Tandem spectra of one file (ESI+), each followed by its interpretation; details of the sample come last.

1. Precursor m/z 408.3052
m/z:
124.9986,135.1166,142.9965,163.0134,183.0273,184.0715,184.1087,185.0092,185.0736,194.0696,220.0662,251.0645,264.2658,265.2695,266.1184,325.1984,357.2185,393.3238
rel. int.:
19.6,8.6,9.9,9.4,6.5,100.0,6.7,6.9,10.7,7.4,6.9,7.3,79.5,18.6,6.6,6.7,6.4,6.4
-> By mass alone: 142.9965 C5H3O5+, 135.1166 C10H15+. No formula scored well. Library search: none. RT = 9.2 min

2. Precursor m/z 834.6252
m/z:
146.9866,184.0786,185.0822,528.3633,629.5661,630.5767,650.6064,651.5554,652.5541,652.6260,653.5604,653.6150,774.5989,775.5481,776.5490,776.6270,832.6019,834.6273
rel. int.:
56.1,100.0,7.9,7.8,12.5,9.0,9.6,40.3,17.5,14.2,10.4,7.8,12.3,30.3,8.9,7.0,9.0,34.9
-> Precursor loses C3H9N to 775.5481, C2H4O2 to 774.5989. No formula scored well. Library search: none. RT = 10.8 min

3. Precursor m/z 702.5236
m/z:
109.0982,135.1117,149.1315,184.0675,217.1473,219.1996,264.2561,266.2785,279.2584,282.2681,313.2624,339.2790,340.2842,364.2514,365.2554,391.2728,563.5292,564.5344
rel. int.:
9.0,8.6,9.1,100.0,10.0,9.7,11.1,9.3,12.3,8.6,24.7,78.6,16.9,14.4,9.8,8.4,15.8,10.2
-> By mass alone: 149.1315 C11H17+, 135.1117 C5H15N2O2+. No formula scored well. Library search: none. RT = 9.3 min

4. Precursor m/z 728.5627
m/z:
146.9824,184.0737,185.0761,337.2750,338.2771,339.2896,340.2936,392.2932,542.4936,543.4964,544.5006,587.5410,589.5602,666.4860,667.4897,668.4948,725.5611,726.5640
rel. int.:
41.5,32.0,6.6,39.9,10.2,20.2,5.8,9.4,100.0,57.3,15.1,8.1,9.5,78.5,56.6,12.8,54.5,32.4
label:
-,-,-,C24H35N+•,-,C21H39O3+,-,-,C36H64NO2+,-,-,C39H71O3+,-,C38H69NO6P+,C38H70NO6P+•,-,-,-
-> Best ion formula, uncertain: C41H79NO7P+. A better scan would help confirm this. Estimated probability 0.74. RT = 10.7 min

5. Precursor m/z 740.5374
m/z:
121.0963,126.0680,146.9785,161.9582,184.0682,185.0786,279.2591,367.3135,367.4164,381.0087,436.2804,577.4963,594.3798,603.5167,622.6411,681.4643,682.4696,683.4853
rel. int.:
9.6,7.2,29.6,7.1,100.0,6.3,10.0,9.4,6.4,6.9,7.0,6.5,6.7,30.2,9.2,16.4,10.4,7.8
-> Precursor loses C3H9N to 681.4643. By mass alone: 121.0963 C4H13N2O2+. No formula scored well. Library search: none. RT = 10.0 min

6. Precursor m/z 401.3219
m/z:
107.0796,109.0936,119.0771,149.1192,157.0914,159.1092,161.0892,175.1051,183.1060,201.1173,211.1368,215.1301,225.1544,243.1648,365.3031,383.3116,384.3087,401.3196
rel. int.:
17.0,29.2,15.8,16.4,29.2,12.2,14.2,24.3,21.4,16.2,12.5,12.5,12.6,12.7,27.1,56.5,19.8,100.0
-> Precursor loses H2O to 383.3116. No formula scored well. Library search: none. RT = 9.6 min

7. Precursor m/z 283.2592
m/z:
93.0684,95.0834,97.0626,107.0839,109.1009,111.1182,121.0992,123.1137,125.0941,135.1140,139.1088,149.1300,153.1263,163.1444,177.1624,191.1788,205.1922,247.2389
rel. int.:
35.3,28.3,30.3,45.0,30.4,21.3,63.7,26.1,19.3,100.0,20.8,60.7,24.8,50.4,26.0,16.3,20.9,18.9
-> No formula scored well. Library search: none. RT = 9.4 min

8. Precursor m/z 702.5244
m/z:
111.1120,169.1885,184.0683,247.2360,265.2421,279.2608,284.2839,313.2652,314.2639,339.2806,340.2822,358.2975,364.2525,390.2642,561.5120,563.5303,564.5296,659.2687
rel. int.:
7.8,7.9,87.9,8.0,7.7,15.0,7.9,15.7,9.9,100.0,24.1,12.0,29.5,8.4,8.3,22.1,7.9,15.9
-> No formula scored well. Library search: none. RT = 9.8 min

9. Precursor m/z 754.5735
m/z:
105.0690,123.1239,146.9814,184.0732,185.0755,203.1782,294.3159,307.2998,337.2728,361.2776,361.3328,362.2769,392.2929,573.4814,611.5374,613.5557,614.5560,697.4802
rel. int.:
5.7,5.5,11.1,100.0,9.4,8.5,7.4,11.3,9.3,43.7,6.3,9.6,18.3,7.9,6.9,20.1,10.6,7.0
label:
C8H9+,-,-,-,-,C15H23+,C20H40N+,C21H39O+,C21H37O3+,-,-,-,-,-,C41H71O3+,C41H73O3+,-,-
-> Best ion formula, uncertain: C43H81NO7P+. Class: Glycerophospholipids. Estimated probability 0.72. RT = 10.1 min

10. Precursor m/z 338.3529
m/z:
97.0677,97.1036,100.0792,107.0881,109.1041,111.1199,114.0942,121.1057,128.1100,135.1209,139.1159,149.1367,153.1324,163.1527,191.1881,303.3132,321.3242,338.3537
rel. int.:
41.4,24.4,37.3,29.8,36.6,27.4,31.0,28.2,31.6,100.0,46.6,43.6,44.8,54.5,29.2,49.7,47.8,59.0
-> Precursor loses NH3 to 321.3242. No formula scored well. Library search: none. RT = 10.5 min

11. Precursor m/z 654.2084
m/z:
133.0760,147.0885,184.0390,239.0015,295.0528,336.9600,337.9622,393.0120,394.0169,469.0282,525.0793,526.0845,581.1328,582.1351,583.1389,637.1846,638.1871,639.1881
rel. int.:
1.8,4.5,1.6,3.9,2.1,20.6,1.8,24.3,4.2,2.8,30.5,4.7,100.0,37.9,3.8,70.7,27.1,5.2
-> No formula scored well. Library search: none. RT = 9.7 min

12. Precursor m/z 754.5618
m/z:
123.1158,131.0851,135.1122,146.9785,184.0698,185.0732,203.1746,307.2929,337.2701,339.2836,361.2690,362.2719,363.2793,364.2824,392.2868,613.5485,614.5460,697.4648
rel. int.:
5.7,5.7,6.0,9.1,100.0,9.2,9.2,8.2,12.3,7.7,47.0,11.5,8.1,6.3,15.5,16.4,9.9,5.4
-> By mass alone: 135.1122 C5H15N2O2+, 131.0851 C10H11+, 123.1158 C9H15+. No formula scored well. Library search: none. RT = 10.1 min

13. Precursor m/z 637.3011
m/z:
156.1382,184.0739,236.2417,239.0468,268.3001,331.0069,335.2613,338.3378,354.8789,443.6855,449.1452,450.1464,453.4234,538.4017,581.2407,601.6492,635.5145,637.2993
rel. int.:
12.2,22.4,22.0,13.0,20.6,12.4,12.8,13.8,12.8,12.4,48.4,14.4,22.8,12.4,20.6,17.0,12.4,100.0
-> By mass alone: 156.1382 C9H18NO+. No formula scored well. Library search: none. RT = 10.7 min

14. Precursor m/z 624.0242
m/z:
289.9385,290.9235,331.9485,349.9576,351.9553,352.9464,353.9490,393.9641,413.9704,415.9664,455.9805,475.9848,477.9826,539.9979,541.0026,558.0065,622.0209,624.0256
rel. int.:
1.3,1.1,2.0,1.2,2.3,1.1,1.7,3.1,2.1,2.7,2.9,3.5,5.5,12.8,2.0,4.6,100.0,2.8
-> Likely inorganic or metal-containing ion. A better scan would help confirm this. Estimated probability 0.64. RT = 10.1 min

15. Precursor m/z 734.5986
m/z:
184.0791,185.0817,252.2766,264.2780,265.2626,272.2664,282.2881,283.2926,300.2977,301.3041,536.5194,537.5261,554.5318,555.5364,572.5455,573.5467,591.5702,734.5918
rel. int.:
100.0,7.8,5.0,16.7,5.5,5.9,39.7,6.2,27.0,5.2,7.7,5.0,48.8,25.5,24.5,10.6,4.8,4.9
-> Precursor loses C6H10O5 to 572.5455, C6H12O6 to 554.5318. No formula scored well. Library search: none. RT = 10.5 min

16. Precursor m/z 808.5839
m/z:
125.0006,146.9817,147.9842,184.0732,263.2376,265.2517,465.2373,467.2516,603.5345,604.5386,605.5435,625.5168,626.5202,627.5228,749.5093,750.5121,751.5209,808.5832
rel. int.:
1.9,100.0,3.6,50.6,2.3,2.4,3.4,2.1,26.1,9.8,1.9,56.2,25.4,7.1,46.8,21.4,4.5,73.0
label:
-,C2H5NaO4P+,-,-,-,-,-,-,-,-,-,-,-,-,C41H75NaO8P+,-,C41H77NaO8P+,C44H84NNaO8P+ precursor
-> Composition C44H84NNaO8P+; not identified further. Class: Glycerophospholipids. Estimated probability 0.95. RT = 10.2 min

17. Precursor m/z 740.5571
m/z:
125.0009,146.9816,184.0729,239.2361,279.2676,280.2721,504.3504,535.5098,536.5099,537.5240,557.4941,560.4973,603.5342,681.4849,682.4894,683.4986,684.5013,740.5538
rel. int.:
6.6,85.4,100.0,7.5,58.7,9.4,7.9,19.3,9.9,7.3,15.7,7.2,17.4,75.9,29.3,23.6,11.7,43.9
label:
-,C2H5NaO4P+,-,C16H31O+,C19H35O+,-,-,-,-,-,-,C34H67NNaO3+,C39H71O4+,-,-,-,-,C40H80NNaO7P+ precursor
-> Best ion formula, uncertain: C40H80NNaO7P+. Class: Glycerophospholipids. Estimated probability 0.66. RT = 10.2 min

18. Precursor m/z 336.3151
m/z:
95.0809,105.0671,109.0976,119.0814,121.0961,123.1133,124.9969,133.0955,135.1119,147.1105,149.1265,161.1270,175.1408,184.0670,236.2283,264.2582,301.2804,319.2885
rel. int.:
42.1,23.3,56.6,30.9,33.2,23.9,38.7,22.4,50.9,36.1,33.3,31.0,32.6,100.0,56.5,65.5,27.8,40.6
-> Precursor loses NH3 to 319.2885. By mass alone: 135.1119 C5H15N2O2+, 121.0961 C4H13N2O2+. No formula scored well. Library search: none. RT = 9.8 min

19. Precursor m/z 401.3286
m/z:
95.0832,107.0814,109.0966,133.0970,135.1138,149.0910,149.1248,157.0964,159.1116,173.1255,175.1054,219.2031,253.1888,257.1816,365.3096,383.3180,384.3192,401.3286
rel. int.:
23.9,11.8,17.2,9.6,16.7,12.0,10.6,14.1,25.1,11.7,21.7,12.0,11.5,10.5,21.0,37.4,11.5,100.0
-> Precursor loses H2O to 383.3180. By mass alone: 149.0910 C5H13N2O3+. No formula scored well. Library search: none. RT = 9.6 min

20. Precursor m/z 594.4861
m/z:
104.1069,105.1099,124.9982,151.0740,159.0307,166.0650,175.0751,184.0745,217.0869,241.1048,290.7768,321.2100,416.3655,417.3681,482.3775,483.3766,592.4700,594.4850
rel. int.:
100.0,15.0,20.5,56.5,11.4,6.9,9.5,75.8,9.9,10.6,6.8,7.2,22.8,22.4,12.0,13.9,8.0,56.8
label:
C5H14NO+,-,-,C9H11O2+,-,-,C11H11O2+,-,-,-,-,-,-,-,-,C25H56O6P+,-,C32H69NO6P+ precursor
-> Likely the lipid LPC O-24:0 (C32H68NO6P, [M+H]+). Estimated probability 0.76. RT = 10.1 min

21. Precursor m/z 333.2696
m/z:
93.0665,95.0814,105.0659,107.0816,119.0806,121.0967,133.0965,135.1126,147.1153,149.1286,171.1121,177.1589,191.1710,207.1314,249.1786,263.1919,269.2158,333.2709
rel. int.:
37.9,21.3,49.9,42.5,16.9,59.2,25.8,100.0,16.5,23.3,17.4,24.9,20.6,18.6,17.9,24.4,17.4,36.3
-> By mass alone: 133.0965 C5H13N2O2+, 119.0806 C4H11N2O2+. No formula scored well. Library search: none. RT = 9.4 min

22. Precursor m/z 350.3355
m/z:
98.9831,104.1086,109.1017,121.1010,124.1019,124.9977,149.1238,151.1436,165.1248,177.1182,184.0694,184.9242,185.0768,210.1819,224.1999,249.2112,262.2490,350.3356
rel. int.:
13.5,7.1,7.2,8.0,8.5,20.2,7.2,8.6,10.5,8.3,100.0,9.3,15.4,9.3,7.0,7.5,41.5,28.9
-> By mass alone: 121.1010 C9H13+, 109.1017 C8H13+. No formula scored well. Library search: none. RT = 10.0 min

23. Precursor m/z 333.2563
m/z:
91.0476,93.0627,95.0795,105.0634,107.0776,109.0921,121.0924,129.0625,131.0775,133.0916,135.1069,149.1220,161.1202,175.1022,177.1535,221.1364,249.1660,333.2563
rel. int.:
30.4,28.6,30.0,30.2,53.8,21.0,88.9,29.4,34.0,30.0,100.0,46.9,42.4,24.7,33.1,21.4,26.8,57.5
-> No formula scored well. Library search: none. RT = 9.5 min

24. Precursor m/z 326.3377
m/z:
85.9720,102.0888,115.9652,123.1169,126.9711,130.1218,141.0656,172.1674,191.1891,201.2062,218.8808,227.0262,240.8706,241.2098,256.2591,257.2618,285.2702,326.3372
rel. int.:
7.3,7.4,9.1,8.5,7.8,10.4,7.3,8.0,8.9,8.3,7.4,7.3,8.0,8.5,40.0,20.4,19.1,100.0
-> By mass alone: 123.1169 C9H15+. No formula scored well. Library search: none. RT = 10.4 min

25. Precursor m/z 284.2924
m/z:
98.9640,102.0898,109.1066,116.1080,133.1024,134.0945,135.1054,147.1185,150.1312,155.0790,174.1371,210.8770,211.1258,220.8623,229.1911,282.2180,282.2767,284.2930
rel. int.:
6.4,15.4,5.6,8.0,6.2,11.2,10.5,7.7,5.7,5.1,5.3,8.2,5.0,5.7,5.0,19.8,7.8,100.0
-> Best ion formula, uncertain: C18H38NO+. A better scan would help confirm this. RT = 9.2 min

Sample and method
Species: Homo sapiens
MS platform: maXis
Run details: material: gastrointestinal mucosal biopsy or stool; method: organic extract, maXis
Dataset: Human dataset
